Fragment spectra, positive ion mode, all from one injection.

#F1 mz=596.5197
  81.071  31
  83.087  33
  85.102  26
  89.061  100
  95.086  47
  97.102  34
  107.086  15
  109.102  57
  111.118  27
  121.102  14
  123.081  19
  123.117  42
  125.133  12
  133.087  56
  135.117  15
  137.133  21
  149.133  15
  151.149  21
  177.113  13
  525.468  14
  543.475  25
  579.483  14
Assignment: By mass alone: 151.149 C11H19+, 149.133 C11H17+, 137.133 C10H17+, 135.117 C10H15+, 133.087 C6H13O3+, 125.133 C9H17+, 123.117 C9H15+, 123.081 C8H11O+, 121.102 C9H13+, 111.118 C8H15+, 109.102 C8H13+, 107.086 C8H11+, 97.102 C7H13+, 95.086 C7H11+, 89.061 C4H9O2+, 85.102 C6H13+, 83.087 C6H11+, 81.071 C6H9+. Retention time: 8.8 min.

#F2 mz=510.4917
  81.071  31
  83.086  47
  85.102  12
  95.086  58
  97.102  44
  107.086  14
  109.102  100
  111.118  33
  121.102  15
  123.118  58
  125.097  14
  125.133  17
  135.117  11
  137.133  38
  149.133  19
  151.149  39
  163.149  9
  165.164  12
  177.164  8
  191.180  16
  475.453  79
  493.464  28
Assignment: Tentative formulas, best first: C32H64NO3+, score 0.66. Under C32H64NO3+: peaks explained: 493.464 C32H61O3+, 475.453 C32H59O2+, 191.180 C14H23+, 177.164 C13H21+, 165.164 C12H21+, 163.149 C12H19+, 151.149 C11H19+, 149.133 C11H17+, 137.133 C10H17+, 135.117 C10H15+, 125.133 C9H17+, 125.097 C8H13O+, 123.118 C9H15+, 121.102 C9H13+, 111.118 C8H15+, 109.102 C8H13+, 107.086 C8H11+, 97.102 C7H13+, 95.086 C7H11+, 85.102 C6H13+, 83.086 C6H11+, 81.071 C6H9+. Retention time: 8.9 min.

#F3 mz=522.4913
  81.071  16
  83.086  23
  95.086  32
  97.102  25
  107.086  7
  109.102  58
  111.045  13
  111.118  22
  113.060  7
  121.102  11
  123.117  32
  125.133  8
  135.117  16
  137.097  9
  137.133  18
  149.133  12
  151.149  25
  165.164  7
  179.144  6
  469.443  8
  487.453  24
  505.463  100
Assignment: Losses from the precursor: H2O + NH3 to 487.453. Tentative formulas, best first: C33H64NO3+, score 0.83. Under C33H64NO3+: fragment formulas: 505.463 C33H61O3+, 487.453 C33H59O2+, 469.443 C33H57O+, 179.144 C12H19O+, 165.164 C12H21+, 151.149 C11H19+, 149.133 C11H17+, 137.133 C10H17+, 137.097 C9H13O+, 135.117 C10H15+, 125.133 C9H17+, 123.117 C9H15+, 121.102 C9H13+, 113.060 C6H9O2+, 111.118 C8H15+, 111.045 C6H7O2+, 109.102 C8H13+, 107.086 C8H11+, 97.102 C7H13+, 95.086 C7H11+, 83.086 C6H11+, 81.071 C6H9+. Retention time: 8.9 min.

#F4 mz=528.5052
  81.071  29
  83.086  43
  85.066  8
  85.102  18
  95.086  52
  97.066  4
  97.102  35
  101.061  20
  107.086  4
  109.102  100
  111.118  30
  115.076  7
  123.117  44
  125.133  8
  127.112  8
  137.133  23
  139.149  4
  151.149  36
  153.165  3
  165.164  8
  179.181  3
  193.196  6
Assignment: By mass alone: 165.164 C12H21+, 151.149 C11H19+, 137.133 C10H17+, 127.112 C8H15O+, 125.133 C9H17+, 123.117 C9H15+, 115.076 C6H11O2+, 111.118 C8H15+, 109.102 C8H13+, 101.061 C5H9O2+, 97.102 C7H13+, 95.086 C7H11+, 85.102 C6H13+, 85.066 C5H9O+, 83.086 C6H11+, 81.071 C6H9+. Retention time: 8.9 min.

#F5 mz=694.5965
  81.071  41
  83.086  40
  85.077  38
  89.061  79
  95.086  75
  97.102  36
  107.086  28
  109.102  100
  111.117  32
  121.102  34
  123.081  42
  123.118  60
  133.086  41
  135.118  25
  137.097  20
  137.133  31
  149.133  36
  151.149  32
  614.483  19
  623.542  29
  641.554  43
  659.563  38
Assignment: By mass alone: 151.149 C11H19+, 149.133 C11H17+, 137.133 C10H17+, 137.097 C9H13O+, 135.118 C10H15+, 133.086 C6H13O3+, 123.118 C9H15+, 123.081 C8H11O+, 121.102 C9H13+, 111.117 C8H15+, 109.102 C8H13+, 107.086 C8H11+, 97.102 C7H13+, 95.086 C7H11+, 89.061 C4H9O2+, 85.077 C4H9N2+, 83.086 C6H11+, 81.071 C6H9+. Retention time: 8.9 min.

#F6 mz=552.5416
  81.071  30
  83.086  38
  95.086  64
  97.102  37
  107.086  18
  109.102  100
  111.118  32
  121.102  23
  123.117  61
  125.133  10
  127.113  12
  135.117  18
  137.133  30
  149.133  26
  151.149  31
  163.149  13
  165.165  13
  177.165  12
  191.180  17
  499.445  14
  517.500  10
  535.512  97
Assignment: By mass alone: 165.165 C12H21+, 163.149 C12H19+, 151.149 C11H19+, 149.133 C11H17+, 137.133 C10H17+, 135.117 C10H15+, 127.113 C8H15O+, 125.133 C9H17+, 123.117 C9H15+, 121.102 C9H13+, 111.118 C8H15+, 109.102 C8H13+, 107.086 C8H11+, 97.102 C7H13+, 95.086 C7H11+, 83.086 C6H11+, 81.071 C6H9+. Retention time: 8.9 min.

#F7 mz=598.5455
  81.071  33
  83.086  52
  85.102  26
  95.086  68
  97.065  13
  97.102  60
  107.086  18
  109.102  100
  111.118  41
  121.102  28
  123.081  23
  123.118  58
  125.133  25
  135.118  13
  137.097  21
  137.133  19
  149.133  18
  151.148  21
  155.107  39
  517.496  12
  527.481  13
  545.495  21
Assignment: By mass alone: 155.107 C9H15O2+, 151.148 C11H19+, 149.133 C11H17+, 137.133 C10H17+, 137.097 C9H13O+, 135.118 C10H15+, 125.133 C9H17+, 123.118 C9H15+, 123.081 C8H11O+, 121.102 C9H13+, 111.118 C8H15+, 109.102 C8H13+, 107.086 C8H11+, 97.102 C7H13+, 97.065 C6H9O+, 95.086 C7H11+, 85.102 C6H13+, 83.086 C6H11+, 81.071 C6H9+. Retention time: 8.9 min.

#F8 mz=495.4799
  81.071  22 "C6H9+"
  83.086  25 "C6H11+"
  85.066  5 "C5H9O+"
  85.102  6 "C6H13+"
  95.086  48 "C7H11+"
  97.102  25 "C7H13+"
  107.087  5 "C8H11+"
  109.102  100 "C8H13+"
  111.118  16 "C8H15+"
  121.102  6 "C9H13+"
  123.118  36 "C9H15+"
  125.133  11 "C9H17+"
  127.112  5 "C8H15O+"
  135.117  5 "C10H15+"
  137.133  20 "C10H17+"
  149.133  5 "C11H17+"
  151.149  38 "C11H19+"
  165.165  7 "C12H21+"
  179.180  3
  191.180  5 "C14H23+"
  427.211  18
  459.420  5
Assignment: Tentative composition C32H63O3+. Another ion of the same compound would help confirm this. Estimated probability 0.64. Retention time: 9.0 min.

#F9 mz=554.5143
  81.071  29 "C6H9+"
  83.086  36 "C6H11+"
  85.102  13 "C6H13+"
  95.086  55 "C7H11+"
  97.102  39 "C7H13+"
  109.102  100 "C8H13+"
  111.081  12 "C7H11O+"
  111.118  34 "C8H15+"
  121.102  13 "C9H13+"
  123.117  87 "C9H15+"
  125.133  21 "C9H17+"
  135.117  9 "C10H15+"
  137.097  21 "C9H13O+"
  137.133  26 "C10H17+"
  149.133  9 "C11H17+"
  151.149  53 "C11H19+"
  155.107  21 "C9H15O2+"
  163.149  10 "C12H19+"
  165.165  12 "C12H21+"
  193.196  8 "C14H25+"
  473.474  13 "C33H61O+"
  501.467  29 "C34H61O2+"
Assignment: Ion C34H68NO4+, likely [M+NH4]+ of C34H64O4; structure open. Estimated probability 0.82. Retention time: 9.0 min.

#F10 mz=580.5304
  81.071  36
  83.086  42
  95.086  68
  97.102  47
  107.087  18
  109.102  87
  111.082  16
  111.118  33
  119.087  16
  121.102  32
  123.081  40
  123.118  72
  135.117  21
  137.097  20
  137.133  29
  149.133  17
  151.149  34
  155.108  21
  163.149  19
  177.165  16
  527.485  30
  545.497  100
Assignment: Tentative formulas, best first: C36H70NO4+, score 0.70. Top candidate: [M+NH4]+ of C36H66O4. Under C36H70NO4+: peaks explained: 545.497 C36H65O3+, 527.485 C36H63O2+, 177.165 C13H21+, 163.149 C12H19+, 155.108 C9H15O2+, 151.149 C11H19+, 149.133 C11H17+, 137.133 C10H17+, 137.097 C9H13O+, 135.117 C10H15+, 123.118 C9H15+, 123.081 C8H11O+, 121.102 C9H13+, 119.087 C9H11+, 111.118 C8H15+, 111.082 C7H11O+, 109.102 C8H13+, 107.087 C8H11+, 97.102 C7H13+, 95.086 C7H11+, 83.086 C6H11+, 81.071 C6H9+. Retention time: 9.0 min.

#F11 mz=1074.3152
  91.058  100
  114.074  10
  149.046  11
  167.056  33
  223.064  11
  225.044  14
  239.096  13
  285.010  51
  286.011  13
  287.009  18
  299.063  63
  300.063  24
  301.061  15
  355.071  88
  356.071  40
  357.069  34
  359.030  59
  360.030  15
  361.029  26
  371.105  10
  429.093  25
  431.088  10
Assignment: Likely siloxane background ion. Estimated probability 0.95. Retention time: 9.0 min.

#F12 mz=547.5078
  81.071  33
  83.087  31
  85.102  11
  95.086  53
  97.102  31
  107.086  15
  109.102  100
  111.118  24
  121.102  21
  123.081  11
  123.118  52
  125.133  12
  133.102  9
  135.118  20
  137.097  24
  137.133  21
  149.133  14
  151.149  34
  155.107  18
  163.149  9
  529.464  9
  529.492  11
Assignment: By mass alone: 163.149 C12H19+, 155.107 C9H15O2+, 151.149 C11H19+, 149.133 C11H17+, 137.133 C10H17+, 137.097 C9H13O+, 135.118 C10H15+, 133.102 C10H13+, 125.133 C9H17+, 123.118 C9H15+, 123.081 C8H11O+, 121.102 C9H13+, 111.118 C8H15+, 109.102 C8H13+, 107.086 C8H11+, 97.102 C7H13+, 95.086 C7H11+, 85.102 C6H13+, 83.087 C6H11+, 81.071 C6H9+. Tentative formulas, best first: C31H67N2O5+, score 0.17. Retention time: 9.1 min.

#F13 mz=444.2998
  85.102  14 "C6H13+"
  89.061  100 "C4H9O2+"
  107.071  5 "C4H11O3+"
  133.087  31 "C6H13O3+"
  151.097  89 "C6H15O4+"
  285.282  3
  347.317  66 "C20H43O4+"
Assignment: Likely 2-[2-(2-tetradecoxyethoxy)ethoxy]ethyl hydrogen sulfate, CCCCCCCCCCCCCCOCCOCCOCCOS(=O)(=O)O or a close isomer (C20H42O7S, [M+NH4]+). Estimated probability 0.72. Retention time: 9.1 min.
Ranked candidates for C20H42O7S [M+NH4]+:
- 2-[2-(2-tetradecoxyethoxy)ethoxy]ethyl hydrogen sulfate, CCCCCCCCCCCCCCOCCOCCOCCOS(=O)(=O)O 72%
- not listed 28%

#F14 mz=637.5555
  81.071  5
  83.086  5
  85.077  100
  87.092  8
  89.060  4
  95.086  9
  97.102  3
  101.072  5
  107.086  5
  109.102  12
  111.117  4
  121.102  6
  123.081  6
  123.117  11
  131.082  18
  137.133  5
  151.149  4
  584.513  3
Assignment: By mass alone: 131.082 C5H11N2O2+, 123.117 C9H15+, 123.081 C8H11O+, 121.102 C9H13+, 109.102 C8H13+, 95.086 C7H11+, 87.092 C4H11N2+, 85.077 C4H9N2+, 83.086 C6H11+. Tentative formulas, best first: C38H73N2O5+, score 0.14. Retention time: 9.1 min.

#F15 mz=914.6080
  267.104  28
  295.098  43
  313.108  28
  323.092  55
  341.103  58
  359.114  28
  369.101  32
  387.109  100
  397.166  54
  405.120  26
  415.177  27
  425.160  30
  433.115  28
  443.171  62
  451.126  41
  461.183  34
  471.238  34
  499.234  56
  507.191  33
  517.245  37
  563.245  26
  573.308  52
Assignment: Unassigned. Retention time: 9.1 min.

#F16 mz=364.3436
  85.102  16 "C6H13+"
  89.061  100
  107.071  5 "C4H11O3+"
  133.086  27
  151.097  63 "C6H15O4+"
  347.317  20 "C20H43O4+"
Assignment: [M+NH4]+ of C20H42O4; a weak lead is 2-[2-(2-tetradecoxyethoxy)ethoxy]ethanol, CCCCCCCCCCCCCCOCCOCCOCCO or something close to it. Estimated probability 0.53. Retention time: 9.1 min.
Ranked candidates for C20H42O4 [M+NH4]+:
- 2-[2-(2-tetradecoxyethoxy)ethoxy]ethanol, CCCCCCCCCCCCCCOCCOCCOCCO 44%
- not listed 56%

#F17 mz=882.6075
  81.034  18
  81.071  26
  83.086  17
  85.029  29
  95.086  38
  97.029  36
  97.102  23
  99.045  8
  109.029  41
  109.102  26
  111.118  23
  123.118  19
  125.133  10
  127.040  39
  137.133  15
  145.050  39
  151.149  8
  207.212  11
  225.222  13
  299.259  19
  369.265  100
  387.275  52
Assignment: By mass alone: 151.149 C11H19+, 137.133 C10H17+, 127.040 C6H7O3+, 125.133 C9H17+, 123.118 C9H15+, 111.118 C8H15+, 109.102 C8H13+, 109.029 C6H5O2+, 99.045 C5H7O2+, 97.102 C7H13+, 97.029 C5H5O2+, 95.086 C7H11+, 85.029 C4H5O2+, 83.086 C6H11+, 81.071 C6H9+, 81.034 C5H5O+. Retention time: 9.2 min.

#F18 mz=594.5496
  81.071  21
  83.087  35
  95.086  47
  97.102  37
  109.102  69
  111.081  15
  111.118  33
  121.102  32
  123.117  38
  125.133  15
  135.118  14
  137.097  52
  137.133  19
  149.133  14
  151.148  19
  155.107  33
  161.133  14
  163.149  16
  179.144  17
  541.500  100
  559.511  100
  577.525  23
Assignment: Losses from the precursor: NH3 to 577.525. Tentative formulas, best first: C37H72NO4+, score 0.68. Top candidate: [M+NH4]+ of C37H68O4. Under C37H72NO4+: peaks explained: 559.511 C37H67O3+, 541.500 C37H65O2+, 179.144 C12H19O+, 163.149 C12H19+, 161.133 C12H17+, 155.107 C9H15O2+, 151.148 C11H19+, 149.133 C11H17+, 137.133 C10H17+, 137.097 C9H13O+, 135.118 C10H15+, 125.133 C9H17+, 123.117 C9H15+, 121.102 C9H13+, 111.118 C8H15+, 111.081 C7H11O+, 109.102 C8H13+, 97.102 C7H13+, 95.086 C7H11+, 83.087 C6H11+, 81.071 C6H9+. Retention time: 9.2 min.

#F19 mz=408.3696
  83.086  4
  85.102  16 "C6H13+"
  87.045  4 "C4H7O2+"
  89.061  100
  97.102  6 "C7H13+"
  107.071  7 "C4H11O3+"
  133.087  37
  142.939  6
  151.097  5 "C6H15O4+"
  177.113  10
  195.124  37 "C8H19O5+"
  337.217  3
  367.189  8
  391.343  43 "C22H47O5+"
Assignment: [M+NH4]+ of C22H46O5; a weak lead is 2-[2-[2-(2-tetradecoxyethoxy)ethoxy]ethoxy]ethanol, CCCCCCCCCCCCCCOCCOCCOCCOCCO or something close to it. Estimated probability 0.51. Retention time: 9.2 min.
Ranked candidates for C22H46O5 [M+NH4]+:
- 2-[2-[2-(2-tetradecoxyethoxy)ethoxy]ethoxy]ethanol, CCCCCCCCCCCCCCOCCOCCOCCOCCO 48%
- not listed 52%

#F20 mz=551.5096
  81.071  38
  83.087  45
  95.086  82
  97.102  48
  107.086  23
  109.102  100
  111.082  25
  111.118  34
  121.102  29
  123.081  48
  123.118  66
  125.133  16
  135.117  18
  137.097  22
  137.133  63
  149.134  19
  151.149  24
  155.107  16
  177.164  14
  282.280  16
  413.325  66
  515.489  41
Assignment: Losses from the precursor: 2 H2O to 515.489. By mass alone: 155.107 C9H15O2+, 151.149 C11H19+, 149.134 C11H17+, 137.133 C10H17+, 137.097 C9H13O+, 135.117 C10H15+, 125.133 C9H17+, 123.118 C9H15+, 123.081 C8H11O+, 121.102 C9H13+, 111.118 C8H15+, 111.082 C7H11O+, 109.102 C8H13+, 107.086 C8H11+, 97.102 C7H13+, 95.086 C7H11+, 83.087 C6H11+, 81.071 C6H9+. Retention time: 9.2 min.

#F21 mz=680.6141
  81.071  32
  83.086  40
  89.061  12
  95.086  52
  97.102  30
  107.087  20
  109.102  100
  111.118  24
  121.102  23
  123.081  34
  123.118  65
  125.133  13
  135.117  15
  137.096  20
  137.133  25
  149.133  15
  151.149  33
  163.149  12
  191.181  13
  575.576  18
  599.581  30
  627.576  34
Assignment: By mass alone: 163.149 C12H19+, 151.149 C11H19+, 149.133 C11H17+, 137.133 C10H17+, 137.096 C9H13O+, 135.117 C10H15+, 125.133 C9H17+, 123.118 C9H15+, 123.081 C8H11O+, 121.102 C9H13+, 111.118 C8H15+, 109.102 C8H13+, 107.087 C8H11+, 97.102 C7H13+, 95.086 C7H11+, 89.061 C4H9O2+, 83.086 C6H11+, 81.071 C6H9+. Retention time: 9.2 min.

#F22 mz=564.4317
  85.102  6 "C6H13+"
  97.102  5 "C7H13+"
  102.986  26 "C3H3O2S+"
  111.118  4 "C8H15+"
  120.996  100 "C3H5O3S+"
  193.017  18 "C6H9O5S+"
  211.028  8 "C6H11O6S+"
  289.184  5 "C15H29O3S+"
Assignment: Ion C30H62NO6S+, likely [M+NH4]+ of C30H58O6S; structure open. Estimated probability 0.83. Retention time: 9.2 min.
Ranked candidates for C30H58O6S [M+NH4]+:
- Propanoic acid, 3,3'-sulfonylbis-, didodecyl ester, CCCCCCCCCCCCOC(=O)CCS(=O)(=O)CCC(=O)OCCCCCCCCCCCC 46%
- not listed 54%

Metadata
The study covers: Epicoccum, Bacillus
Acquired on: Q Exactive
Preparation in this study: Crude extracts of 1 L cultures grown for 1 week; analysed on a Q Exactive mass spectrometer.
Study design: Crude extracts of fungal and bacterial strains isolated from citrus trees under high citrus greening (HLB) pressure were profiled by LC-MS. All strains inhibited Liberibacter crescens in vitro. The design has no replicated comparison groups.
Material: crude extract of culture
Time: 1 week
Data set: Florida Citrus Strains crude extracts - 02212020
Tags: citrus
Repository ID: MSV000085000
